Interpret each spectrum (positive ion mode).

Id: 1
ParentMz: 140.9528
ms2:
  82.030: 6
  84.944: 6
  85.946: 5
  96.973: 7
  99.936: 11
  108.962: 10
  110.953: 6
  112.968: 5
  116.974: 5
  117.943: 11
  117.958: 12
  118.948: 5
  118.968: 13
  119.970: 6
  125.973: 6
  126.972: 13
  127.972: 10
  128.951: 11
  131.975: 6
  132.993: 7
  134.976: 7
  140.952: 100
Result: Likely inorganic or metal-containing ion. (p = 0.65). Retention 796 s.

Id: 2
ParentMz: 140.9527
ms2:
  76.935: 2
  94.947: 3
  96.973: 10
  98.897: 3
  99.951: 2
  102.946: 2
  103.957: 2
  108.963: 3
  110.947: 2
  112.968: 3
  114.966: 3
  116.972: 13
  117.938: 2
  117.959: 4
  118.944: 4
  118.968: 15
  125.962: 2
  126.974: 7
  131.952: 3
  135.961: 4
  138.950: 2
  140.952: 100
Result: Likely inorganic or metal-containing ion. (p = 0.65). Retention 797 s.

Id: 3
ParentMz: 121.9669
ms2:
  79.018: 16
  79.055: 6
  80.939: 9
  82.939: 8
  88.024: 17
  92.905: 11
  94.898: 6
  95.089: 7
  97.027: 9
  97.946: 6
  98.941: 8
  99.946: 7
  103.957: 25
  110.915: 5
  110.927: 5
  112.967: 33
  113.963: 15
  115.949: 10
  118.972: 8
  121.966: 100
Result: Likely inorganic or metal-containing ion. (p = 0.65). Retention 798 s.

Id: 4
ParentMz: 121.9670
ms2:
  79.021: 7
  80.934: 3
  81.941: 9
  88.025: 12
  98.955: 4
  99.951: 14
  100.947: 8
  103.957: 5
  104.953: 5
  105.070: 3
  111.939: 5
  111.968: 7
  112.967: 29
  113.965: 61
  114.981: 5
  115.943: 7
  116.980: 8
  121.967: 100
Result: Likely inorganic or metal-containing ion. (p = 0.65). Retention 799 s.

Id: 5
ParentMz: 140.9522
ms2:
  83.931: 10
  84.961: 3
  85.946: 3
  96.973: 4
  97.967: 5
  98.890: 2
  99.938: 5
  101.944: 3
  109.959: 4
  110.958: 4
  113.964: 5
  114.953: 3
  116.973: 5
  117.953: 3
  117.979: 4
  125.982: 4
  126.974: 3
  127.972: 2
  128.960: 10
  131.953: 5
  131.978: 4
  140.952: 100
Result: Likely inorganic or metal-containing ion. (p = 0.65). Retention 799 s.

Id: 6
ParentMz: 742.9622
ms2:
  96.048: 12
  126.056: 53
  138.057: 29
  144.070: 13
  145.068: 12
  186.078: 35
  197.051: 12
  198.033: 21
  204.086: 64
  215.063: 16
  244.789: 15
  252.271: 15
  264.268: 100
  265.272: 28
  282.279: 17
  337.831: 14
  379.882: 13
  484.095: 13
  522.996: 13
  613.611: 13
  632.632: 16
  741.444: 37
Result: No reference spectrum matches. No formula scored well. Retention 800 s.

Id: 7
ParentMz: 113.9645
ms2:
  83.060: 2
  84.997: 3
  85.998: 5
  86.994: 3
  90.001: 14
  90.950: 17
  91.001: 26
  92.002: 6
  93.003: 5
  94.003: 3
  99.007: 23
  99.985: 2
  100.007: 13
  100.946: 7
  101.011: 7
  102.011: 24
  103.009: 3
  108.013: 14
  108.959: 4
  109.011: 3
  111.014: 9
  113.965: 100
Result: Likely inorganic or metal-containing ion. A better scan would help confirm this. (p = 0.71). Retention 802 s.

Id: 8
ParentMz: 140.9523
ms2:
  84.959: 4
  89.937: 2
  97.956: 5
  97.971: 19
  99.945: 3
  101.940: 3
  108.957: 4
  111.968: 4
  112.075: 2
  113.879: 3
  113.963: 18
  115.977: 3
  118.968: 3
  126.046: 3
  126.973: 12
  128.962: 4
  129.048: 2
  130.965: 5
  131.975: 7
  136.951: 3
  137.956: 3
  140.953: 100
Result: Likely inorganic or metal-containing ion. (p = 0.65). Retention 803 s.

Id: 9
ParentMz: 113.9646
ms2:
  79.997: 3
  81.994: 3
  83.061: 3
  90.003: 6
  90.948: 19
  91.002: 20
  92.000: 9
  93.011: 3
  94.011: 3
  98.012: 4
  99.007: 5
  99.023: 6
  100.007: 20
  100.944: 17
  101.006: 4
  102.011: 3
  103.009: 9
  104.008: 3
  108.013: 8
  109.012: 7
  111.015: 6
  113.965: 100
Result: Likely inorganic or metal-containing ion. A better scan would help confirm this. (p = 0.76). Retention 804 s.

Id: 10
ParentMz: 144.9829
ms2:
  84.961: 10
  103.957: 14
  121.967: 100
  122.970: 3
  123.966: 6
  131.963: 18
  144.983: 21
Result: Likely inorganic or metal-containing ion. A better scan would help confirm this. (p = 0.59). Retention 804 s.

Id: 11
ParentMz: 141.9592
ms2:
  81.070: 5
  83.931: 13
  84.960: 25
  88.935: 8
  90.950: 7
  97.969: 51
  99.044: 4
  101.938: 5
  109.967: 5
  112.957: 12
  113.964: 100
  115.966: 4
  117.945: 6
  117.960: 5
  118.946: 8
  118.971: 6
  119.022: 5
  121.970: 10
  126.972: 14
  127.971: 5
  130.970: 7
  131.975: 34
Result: Likely inorganic or metal-containing ion. (p = 0.80). Retention 804 s.

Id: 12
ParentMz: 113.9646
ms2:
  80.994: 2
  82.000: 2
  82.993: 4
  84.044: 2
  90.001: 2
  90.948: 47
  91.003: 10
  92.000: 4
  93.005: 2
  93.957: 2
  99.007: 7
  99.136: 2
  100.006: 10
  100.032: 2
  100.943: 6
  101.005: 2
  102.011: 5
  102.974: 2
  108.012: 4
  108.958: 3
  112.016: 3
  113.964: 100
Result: Likely inorganic or metal-containing ion. A better scan would help confirm this. (p = 0.77). Retention 805 s.

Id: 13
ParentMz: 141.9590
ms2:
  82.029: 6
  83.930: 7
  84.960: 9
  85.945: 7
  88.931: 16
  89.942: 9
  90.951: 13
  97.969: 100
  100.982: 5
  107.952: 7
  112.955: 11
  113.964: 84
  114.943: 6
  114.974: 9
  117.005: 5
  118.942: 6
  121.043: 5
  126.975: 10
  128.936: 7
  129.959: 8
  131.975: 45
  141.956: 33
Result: Likely inorganic or metal-containing ion. (p = 0.80). Retention 806 s.

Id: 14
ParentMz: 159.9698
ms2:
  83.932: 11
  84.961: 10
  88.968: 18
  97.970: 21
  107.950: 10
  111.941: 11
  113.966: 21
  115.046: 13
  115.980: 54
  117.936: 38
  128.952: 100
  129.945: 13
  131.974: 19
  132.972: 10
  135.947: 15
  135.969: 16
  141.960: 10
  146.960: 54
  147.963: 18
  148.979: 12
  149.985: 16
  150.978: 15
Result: Likely inorganic or metal-containing ion. (p = 0.80). Retention 806 s.

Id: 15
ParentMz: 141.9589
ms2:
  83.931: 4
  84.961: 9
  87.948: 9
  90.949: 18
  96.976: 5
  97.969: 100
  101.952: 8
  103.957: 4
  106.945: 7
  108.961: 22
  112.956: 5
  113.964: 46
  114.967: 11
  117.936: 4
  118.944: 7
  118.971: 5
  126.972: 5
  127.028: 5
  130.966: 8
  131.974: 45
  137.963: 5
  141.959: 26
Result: Likely inorganic or metal-containing ion. (p = 0.80). Retention 807 s.

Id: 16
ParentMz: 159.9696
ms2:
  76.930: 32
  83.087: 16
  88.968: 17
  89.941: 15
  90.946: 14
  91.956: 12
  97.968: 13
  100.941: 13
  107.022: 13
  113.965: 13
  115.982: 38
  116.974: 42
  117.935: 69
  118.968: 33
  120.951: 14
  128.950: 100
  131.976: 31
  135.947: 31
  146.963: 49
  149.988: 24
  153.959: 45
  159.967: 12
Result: Likely inorganic or metal-containing ion. (p = 0.80). Retention 807 s.

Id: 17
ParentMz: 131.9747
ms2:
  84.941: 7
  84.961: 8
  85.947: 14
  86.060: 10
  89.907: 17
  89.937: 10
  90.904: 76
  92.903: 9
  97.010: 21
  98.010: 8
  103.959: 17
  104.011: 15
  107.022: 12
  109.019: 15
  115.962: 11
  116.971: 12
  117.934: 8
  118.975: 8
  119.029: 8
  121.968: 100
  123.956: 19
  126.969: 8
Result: Likely inorganic or metal-containing ion. (p = 0.65). Retention 807 s.

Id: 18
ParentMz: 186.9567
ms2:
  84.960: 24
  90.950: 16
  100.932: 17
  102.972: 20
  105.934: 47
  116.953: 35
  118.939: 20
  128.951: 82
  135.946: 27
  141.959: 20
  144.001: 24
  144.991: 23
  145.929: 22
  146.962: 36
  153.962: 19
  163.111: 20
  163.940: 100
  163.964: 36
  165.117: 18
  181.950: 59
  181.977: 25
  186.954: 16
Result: Likely inorganic or metal-containing ion. (p = 0.65). Retention 807 s.

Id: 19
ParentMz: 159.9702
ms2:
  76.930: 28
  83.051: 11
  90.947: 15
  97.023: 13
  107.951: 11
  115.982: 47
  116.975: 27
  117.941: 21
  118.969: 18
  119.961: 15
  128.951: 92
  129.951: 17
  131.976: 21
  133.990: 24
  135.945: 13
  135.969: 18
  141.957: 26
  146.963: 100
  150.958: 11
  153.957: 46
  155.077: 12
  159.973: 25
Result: Likely inorganic or metal-containing ion. (p = 0.65). Retention 808 s.

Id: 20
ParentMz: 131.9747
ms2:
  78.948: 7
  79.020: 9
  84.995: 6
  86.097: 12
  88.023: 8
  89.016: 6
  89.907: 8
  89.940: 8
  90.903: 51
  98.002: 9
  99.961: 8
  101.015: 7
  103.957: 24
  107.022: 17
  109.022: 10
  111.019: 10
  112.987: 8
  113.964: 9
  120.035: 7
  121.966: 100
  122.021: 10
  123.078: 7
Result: Likely inorganic or metal-containing ion. A better scan would help confirm this. (p = 0.78). Retention 808 s.

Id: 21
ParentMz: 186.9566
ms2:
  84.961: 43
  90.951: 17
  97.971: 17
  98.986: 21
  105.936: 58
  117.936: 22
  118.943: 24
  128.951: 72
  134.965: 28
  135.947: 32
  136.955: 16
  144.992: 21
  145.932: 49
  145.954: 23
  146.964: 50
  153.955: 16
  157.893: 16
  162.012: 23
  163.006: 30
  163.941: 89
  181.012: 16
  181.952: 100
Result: Likely inorganic or metal-containing ion. (p = 0.80). Retention 808 s.

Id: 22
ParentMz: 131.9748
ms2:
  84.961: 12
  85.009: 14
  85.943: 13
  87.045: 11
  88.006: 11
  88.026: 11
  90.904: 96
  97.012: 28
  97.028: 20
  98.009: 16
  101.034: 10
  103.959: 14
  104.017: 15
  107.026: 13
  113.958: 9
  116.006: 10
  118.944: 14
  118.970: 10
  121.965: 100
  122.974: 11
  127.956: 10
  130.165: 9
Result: Likely inorganic or metal-containing ion. A better scan would help confirm this. (p = 0.78). Retention 809 s.

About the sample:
Mass spectrometer: maXis 4G
Run type: blank
Dataset: Nobel twin study blood plasma
Tags: blood, serum, twins, NAFLD, Cirrhosis
